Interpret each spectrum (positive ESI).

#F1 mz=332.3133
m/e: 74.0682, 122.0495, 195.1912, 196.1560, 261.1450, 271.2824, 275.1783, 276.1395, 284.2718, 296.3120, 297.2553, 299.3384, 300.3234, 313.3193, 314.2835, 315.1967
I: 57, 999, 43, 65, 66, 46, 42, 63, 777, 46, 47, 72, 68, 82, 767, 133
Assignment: Best ion formula, uncertain: C19H42NO3+. This scan alone may not settle the call. RT = 24.0 min

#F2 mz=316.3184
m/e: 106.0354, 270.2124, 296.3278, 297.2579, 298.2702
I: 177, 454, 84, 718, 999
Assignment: The ion is C19H42NO2+. RT = 24.1 min

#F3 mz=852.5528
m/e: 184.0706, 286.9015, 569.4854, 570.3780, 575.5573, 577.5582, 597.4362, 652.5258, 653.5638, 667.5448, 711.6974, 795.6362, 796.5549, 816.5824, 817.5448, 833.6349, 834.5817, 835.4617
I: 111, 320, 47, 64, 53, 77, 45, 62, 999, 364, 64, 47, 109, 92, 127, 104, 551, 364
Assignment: Best ion formula, uncertain: C43H83NO13P+. This ion alone may not settle the call. RT = 24.1 min

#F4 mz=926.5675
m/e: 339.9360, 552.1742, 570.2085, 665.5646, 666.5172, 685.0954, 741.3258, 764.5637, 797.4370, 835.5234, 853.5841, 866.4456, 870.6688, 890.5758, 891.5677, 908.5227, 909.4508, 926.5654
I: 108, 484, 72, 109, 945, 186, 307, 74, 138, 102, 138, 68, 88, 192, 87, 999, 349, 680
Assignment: Best ion formula, uncertain: C49H85NO13P+. Some main peaks are unassigned, so the spectrum may be mixed. RT = 24.1 min

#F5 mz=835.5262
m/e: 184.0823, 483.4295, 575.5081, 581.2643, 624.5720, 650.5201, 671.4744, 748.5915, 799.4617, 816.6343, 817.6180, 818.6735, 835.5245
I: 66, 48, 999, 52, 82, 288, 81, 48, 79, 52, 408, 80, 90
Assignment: Best ion formula, uncertain: C43H80O13P+. RT = 24.2 min

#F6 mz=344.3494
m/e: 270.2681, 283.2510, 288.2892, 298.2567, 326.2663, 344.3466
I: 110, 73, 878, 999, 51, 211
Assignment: The ion is C21H46NO2+. This scan alone may not settle the call. Some main peaks are unassigned, so the spectrum may be mixed. RT = 24.2 min

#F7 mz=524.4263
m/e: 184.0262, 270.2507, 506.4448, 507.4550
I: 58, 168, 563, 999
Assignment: Best ion formula, uncertain: C31H58NO5+. This scan alone may not settle the call. Some main peaks are unassigned, so the spectrum may be mixed. RT = 24.2 min

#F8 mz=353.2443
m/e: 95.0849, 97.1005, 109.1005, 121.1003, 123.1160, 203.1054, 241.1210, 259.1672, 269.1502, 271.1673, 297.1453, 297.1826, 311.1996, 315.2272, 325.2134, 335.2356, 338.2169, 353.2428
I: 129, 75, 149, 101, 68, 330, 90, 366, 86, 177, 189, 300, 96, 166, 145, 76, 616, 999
ann: C7H11+, C7H13+, C8H13+, C9H13+, C9H15+, C13H15O2+ (loss of C11H18), C16H17O2+ (loss of C8H16), C17H23O2+ (loss of C7H10), C18H21O2+ (loss of C6H12), C18H23O2+ (loss of C6H10), -, C20H25O2+ (loss of C4H8), -, -, C22H29O2+ (loss of C2H4), C24H31O+ (loss of H2O), -, C24H33O2+ precursor
Assignment: Best ion formula, uncertain: C24H33O2+. RT = 24.4 min

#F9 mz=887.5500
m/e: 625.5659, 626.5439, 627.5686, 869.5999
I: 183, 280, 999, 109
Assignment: Likely the lipid PI 38:5 (C47H81O13P, [M+H]+). The selected precursor is its M+2 isotope peak. RT = 24.5 min

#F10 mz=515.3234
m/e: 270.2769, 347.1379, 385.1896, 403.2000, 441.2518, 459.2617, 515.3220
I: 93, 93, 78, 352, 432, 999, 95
ann: -, C19H24O4P+ (loss of C12H24), C23H30O3P+ (loss of C8H18O), C23H32O4P+ (loss of C8H16), C27H38O3P+ (loss of C4H10O), C27H40O4P+ (loss of C4H8), C31H48O4P+ precursor
Assignment: Best ion formula, uncertain: C31H48O4P+. RT = 24.5 min

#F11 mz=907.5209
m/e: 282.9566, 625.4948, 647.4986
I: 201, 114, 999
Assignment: Tentatively the lipid PI 38:5 (C47H81O13P, [M+Na]+). RT = 24.5 min

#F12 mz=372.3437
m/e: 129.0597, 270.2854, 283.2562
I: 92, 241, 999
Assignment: Best ion formula, uncertain: C22H46NO3+. Some main peaks are unassigned, so the spectrum may be mixed. RT = 24.6 min

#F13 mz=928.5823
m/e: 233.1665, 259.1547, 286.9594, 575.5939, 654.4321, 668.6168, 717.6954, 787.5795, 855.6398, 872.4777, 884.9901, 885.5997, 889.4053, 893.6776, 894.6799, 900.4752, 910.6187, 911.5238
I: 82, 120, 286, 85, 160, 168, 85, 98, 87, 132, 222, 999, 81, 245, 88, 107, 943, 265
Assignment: Best ion formula, uncertain: C49H87NO13P+. Some main peaks are unassigned, so the spectrum may be mixed. RT = 24.6 min

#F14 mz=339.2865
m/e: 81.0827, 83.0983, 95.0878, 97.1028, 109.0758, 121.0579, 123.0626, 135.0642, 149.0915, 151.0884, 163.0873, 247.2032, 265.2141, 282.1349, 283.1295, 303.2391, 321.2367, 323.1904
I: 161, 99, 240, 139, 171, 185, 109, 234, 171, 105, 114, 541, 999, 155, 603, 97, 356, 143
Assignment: Best ion formula, uncertain: C21H39O3+. Some main peaks are unassigned, so the spectrum may be mixed. RT = 24.6 min

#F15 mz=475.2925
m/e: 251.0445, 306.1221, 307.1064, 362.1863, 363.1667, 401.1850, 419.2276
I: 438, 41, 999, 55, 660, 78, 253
ann: C12H12O4P+, -, C16H20O4P+ (loss of C12H24), -, -, -, -
Assignment: Best ion formula, uncertain: C28H44O4P+. This spectrum alone may not be enough to confirm it. RT = 24.6 min.
Structure candidates for C28H43O4P [M+H]+, most likely first: bis(2,4-ditert-butylphenyl) hydrogen phosphate, CC(C)(C)c1ccc(OP(=O)(O)Oc2ccc(C(C)(C)C)cc2C(C)(C)C)c(C(C)(C)C)c1 (22%) | bis(3,5-ditert-butyl-4-hydroxyphenyl)phosphinic acid, CC(C)(C)c1cc(P(=O)(O)c2cc(C(C)(C)C)c(O)c(C(C)(C)C)c2)cc(C(C)(C)C)c1O (4%) | CC(C)(C)c1cc(-c2cc(C(C)(C)C)cc(C(C)(C)C)c2OP(O)O)c(O)c(C(C)(C)C)c1 (3%) | bis(3,5-ditert-butylphenyl) hydrogen phosphate, CC(C)(C)c1cc(OP(=O)(O)Oc2cc(C(C)(C)C)cc(C(C)(C)C)c2)cc(C(C)(C)C)c1 (3%) | something else (68%)

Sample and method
Species: Homo sapiens
Mass spectrometer: LTQ Orbitrap Velos
Preparation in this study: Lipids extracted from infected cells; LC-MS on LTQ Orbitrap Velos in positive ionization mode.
Material: cells
Dose: MOI 5
Strain: 2B4
Time: 48 h post-infection
Method: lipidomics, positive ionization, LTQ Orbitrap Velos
Treatment: icSARS-CoV delta ORF6 mutant infection
Dataset: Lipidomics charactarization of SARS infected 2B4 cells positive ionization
